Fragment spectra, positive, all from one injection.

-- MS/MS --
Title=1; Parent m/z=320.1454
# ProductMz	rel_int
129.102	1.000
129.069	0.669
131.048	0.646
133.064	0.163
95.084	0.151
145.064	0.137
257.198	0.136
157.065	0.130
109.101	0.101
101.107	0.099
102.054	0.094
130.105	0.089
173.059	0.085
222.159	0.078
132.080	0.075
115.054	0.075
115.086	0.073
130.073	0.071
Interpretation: By mass alone: 115.086 C5H11N2O+, 102.054 C4H8NO2+, 101.107 C5H13N2+. No formula scored well. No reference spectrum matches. RT 6.6 min.

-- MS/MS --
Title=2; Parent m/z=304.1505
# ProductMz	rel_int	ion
129.069	1.000	C10H9+
133.064	0.271	C9H9O+
115.053	0.156	C9H7+
95.084	0.134	C7H11+
130.072	0.107
157.065	0.103	C11H9O+
132.080	0.101	C9H10N+
128.061	0.098
109.100	0.085	C8H13+
192.102	0.055	C11H14NO2+
119.085	0.054	C9H11+
135.116	0.052	C10H15+
121.100	0.046	C9H13+
105.069	0.044	C8H9+
107.085	0.042	C8H11+
174.092	0.035
133.101	0.035
175.075	0.032
Interpretation: Tentative composition C17H22NO4+. Another ion of the same compound would help confirm this. (p = 0.50). RT 7.1 min.

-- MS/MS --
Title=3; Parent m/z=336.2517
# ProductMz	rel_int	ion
129.101	1.000
336.255	0.478	C20H34NO3+ precursor
257.197	0.365
104.051	0.352	C7H6N+
131.049	0.287	C9H7O+
290.218	0.274
120.080	0.266	C8H10N+
97.100	0.262	C7H13+
294.160	0.254
100.110	0.250	C6H14N+
329.237	0.225
121.100	0.219	C9H13+
297.292	0.219
115.086	0.212
114.089	0.206	C6H12NO+
128.107	0.194	C7H14NO+
109.100	0.185	C8H13+
323.238	0.185
Interpretation: Tentative composition C20H34NO3+. (p = 0.73). RT 5.9 min.
Structure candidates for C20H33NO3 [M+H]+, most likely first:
  Oxeladin, CCN(CC)CCOCCOC(=O)C(CC)(CC)c1ccccc1: 0.10
  none of these: 0.90

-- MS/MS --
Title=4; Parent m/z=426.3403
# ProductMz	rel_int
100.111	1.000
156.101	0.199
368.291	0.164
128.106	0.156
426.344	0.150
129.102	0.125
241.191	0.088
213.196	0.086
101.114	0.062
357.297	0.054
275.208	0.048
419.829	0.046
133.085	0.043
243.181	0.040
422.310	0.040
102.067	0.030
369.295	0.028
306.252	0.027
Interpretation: By mass alone: 100.111 C6H14N+. No formula scored well. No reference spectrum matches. RT 6.7 min.

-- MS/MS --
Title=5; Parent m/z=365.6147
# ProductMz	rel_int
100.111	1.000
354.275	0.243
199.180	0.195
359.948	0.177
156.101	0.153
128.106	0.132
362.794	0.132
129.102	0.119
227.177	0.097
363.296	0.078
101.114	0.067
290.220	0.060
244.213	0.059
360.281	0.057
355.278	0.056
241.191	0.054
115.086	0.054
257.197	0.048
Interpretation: By mass alone: 115.086 C5H11N2O+, 100.111 C6H14N+. No formula scored well. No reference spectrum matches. RT 5.9 min.

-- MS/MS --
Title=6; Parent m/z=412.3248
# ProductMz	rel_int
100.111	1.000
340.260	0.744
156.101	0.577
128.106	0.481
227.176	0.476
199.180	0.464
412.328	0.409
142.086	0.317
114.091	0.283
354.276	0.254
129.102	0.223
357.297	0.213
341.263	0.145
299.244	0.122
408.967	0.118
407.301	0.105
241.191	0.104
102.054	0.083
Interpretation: By mass alone: 102.054 C4H8NO2+, 100.111 C6H14N+. No formula scored well. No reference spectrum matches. RT 6.4 min.

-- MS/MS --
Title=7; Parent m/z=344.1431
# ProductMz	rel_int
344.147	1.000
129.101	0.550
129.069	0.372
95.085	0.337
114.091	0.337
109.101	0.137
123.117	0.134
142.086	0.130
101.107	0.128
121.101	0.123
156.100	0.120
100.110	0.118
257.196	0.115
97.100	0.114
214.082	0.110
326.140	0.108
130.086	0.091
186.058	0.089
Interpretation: By mass alone: 123.117 C9H15+, 101.107 C5H13N2+, 97.100 C7H13+. No formula scored well. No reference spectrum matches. RT 7.1 min.

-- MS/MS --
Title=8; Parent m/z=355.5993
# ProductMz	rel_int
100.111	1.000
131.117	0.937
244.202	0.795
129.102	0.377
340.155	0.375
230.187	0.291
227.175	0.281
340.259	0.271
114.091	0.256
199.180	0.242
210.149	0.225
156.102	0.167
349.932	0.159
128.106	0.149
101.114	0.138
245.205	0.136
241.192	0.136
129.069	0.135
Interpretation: By mass alone: 100.111 C6H14N+. No formula scored well. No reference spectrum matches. RT 6.3 min.

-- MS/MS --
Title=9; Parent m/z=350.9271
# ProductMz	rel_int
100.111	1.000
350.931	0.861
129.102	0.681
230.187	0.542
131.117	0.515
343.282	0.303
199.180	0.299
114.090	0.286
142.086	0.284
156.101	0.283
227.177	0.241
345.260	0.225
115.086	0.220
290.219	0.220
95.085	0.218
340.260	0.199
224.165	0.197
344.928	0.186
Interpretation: By mass alone: 115.086 C5H11N2O+, 100.111 C6H14N+. No formula scored well. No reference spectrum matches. RT 6.3 min.

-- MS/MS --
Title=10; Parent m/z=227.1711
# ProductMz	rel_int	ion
129.101	1.000	C6H13N2O+
95.084	0.208	C7H11+
101.106	0.173	C5H13N2+
96.080	0.130	C6H10N+
195.151	0.129
107.084	0.118	C8H11+
139.086	0.118	C7H11N2O+
118.064	0.114	C8H8N+
111.090	0.095	C6H11N2+
117.056	0.093
222.161	0.089
212.177	0.086
103.054	0.084	C8H7+
112.074	0.084	C6H10NO+
186.090	0.084
109.102	0.081	C8H13+
205.132	0.079
144.080	0.068
Interpretation: Tentative composition C12H23N2O2+. This scan alone may not settle the call. (p = 0.62). RT 5.8 min.
Structure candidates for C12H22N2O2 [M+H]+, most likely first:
  Cyclo(L-leucyl-leucyl), CC(C)CC1NC(=O)C(CC(C)C)NC1=O: 0.26
  Cyclo-(Leu-Ile), CCC(C)C1N=C(O)C(CC(C)C)N=C1O: 0.03
  cyclo(L-isoleucyl-isoleucyl), CCC(C)C1NC(=O)C(C(C)CC)NC1=O: 0.03
  none of these: 0.68

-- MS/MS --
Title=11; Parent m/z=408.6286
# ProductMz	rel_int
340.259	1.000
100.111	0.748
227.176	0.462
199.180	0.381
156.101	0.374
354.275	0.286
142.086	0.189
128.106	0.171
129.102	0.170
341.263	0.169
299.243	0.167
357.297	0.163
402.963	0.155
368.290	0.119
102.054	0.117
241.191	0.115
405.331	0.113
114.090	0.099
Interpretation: By mass alone: 102.054 C4H8NO2+, 100.111 C6H14N+. No formula scored well. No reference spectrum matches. RT 6.4 min.

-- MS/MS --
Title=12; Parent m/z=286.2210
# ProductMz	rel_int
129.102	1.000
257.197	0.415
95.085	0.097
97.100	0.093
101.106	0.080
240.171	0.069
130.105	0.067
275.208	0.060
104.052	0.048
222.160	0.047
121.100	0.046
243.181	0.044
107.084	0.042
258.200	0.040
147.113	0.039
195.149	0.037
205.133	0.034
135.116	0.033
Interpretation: By mass alone: 101.106 C5H13N2+, 97.100 C7H13+. Ranked ion formulas (unconfirmed): C13H28N5O2+ 0.08. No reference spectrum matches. RT 6.7 min.

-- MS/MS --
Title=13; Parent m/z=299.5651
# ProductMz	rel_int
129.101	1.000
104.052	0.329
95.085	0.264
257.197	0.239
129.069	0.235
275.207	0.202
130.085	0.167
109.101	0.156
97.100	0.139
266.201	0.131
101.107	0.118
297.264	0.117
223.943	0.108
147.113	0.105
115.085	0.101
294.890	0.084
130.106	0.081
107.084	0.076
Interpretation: By mass alone: 97.100 C7H13+. No formula scored well. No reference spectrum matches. RT 7.0 min.

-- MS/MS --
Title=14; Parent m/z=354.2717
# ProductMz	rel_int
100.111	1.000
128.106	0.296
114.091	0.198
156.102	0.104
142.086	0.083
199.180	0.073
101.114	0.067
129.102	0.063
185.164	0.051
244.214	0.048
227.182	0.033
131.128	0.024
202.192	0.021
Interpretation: By mass alone: 100.111 C6H14N+. Ranked ion formulas (unconfirmed): C19H36N3O3+ 0.24. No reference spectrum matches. RT 5.8 min.

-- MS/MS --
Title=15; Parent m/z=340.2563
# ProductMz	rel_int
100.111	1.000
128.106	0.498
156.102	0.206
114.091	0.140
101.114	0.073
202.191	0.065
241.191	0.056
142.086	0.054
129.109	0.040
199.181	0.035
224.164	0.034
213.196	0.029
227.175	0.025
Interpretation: Ranked ion formulas (unconfirmed): C18H34N3O3+ 0.62. If right, neutral C18H33N3O3, [M+H]+. Assuming C18H34N3O3+: assigned ions: 241.191 C13H25N2O2+, 202.191 C10H24N3O+, 156.102 C8H14NO2+, 142.086 C7H12NO2+, 128.106 C7H14NO+, 114.091 C6H12NO+, 100.111 C6H14N+. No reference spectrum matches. RT 5.6 min.

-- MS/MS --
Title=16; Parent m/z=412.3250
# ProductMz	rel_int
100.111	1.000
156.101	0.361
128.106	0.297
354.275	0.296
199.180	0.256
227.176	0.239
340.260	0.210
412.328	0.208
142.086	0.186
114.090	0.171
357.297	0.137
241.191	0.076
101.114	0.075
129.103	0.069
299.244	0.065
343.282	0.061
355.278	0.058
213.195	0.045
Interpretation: By mass alone: 100.111 C6H14N+. No formula scored well. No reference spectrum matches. RT 6.3 min.

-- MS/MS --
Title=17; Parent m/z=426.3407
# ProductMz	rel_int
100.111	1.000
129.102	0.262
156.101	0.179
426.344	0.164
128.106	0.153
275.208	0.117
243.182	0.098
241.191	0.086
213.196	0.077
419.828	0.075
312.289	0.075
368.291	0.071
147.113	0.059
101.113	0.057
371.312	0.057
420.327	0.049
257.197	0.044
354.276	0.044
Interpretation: By mass alone: 100.111 C6H14N+. No formula scored well. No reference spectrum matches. RT 6.6 min.

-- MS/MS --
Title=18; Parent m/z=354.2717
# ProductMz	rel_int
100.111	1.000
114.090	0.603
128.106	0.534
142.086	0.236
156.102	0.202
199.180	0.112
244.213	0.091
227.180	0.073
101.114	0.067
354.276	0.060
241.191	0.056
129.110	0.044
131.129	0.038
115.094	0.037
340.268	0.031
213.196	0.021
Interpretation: By mass alone: 100.111 C6H14N+. Ranked ion formulas (unconfirmed): C19H36N3O3+ 0.24. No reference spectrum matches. RT 5.6 min.

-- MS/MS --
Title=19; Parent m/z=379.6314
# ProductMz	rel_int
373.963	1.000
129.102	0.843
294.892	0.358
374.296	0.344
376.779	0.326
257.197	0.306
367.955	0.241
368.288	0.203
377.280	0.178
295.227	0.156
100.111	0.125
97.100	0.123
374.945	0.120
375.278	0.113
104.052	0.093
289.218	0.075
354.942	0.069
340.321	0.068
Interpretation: By mass alone: 100.111 C6H14N+, 97.100 C7H13+. No formula scored well. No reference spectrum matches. RT 6.7 min.

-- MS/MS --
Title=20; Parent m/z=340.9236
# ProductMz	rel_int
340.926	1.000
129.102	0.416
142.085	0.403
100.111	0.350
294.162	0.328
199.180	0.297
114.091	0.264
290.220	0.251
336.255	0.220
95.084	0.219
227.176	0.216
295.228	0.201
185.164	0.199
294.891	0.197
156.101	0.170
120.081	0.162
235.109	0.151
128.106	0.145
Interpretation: By mass alone: 100.111 C6H14N+. No formula scored well. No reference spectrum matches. RT 5.9 min.

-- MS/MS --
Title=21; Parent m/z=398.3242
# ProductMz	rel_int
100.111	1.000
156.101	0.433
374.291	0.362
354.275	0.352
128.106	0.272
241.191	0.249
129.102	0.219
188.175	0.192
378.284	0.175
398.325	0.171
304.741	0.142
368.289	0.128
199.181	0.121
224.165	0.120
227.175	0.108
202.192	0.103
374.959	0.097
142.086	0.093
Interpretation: By mass alone: 100.111 C6H14N+. No formula scored well. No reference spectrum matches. RT 6.3 min.

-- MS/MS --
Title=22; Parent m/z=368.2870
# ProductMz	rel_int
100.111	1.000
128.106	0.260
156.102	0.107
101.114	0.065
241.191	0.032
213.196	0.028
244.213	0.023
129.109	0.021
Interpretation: By mass alone: 100.111 C6H14N+. Ranked ion formulas (unconfirmed): C20H38N3O3+ 0.35. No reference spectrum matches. RT 6.0 min.

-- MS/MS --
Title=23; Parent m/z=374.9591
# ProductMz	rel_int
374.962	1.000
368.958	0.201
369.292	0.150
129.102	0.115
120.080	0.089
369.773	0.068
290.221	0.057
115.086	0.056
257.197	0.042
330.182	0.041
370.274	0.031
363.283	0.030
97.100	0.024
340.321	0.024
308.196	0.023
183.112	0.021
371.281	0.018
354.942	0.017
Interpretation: By mass alone: 115.086 C5H11N2O+, 97.100 C7H13+. No formula scored well. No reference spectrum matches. RT 6.8 min.

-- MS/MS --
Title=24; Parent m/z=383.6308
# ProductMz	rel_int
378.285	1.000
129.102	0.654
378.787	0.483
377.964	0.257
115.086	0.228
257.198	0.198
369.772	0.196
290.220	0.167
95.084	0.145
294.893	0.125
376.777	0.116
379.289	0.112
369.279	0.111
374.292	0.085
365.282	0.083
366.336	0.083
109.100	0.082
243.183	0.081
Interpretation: By mass alone: 115.086 C5H11N2O+. No formula scored well. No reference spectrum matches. RT 7.0 min.

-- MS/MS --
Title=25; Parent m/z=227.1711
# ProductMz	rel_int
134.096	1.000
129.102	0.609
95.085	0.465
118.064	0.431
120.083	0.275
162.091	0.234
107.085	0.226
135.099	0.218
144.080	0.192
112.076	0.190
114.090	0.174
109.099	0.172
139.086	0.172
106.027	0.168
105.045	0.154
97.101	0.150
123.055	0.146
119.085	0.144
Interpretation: No formula scored well. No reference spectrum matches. RT 5.6 min.

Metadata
Sample origin: Photorhabdus or Xenorhabdus
Mass spectrometer: impact
Preparation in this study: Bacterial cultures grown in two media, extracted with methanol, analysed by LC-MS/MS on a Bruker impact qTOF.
This injection: material: bacterial culture extract; method: Bruker impact qTOF LC-MS/MS; extract: methanol
Project: PhotoXeno Thai screen
Accession: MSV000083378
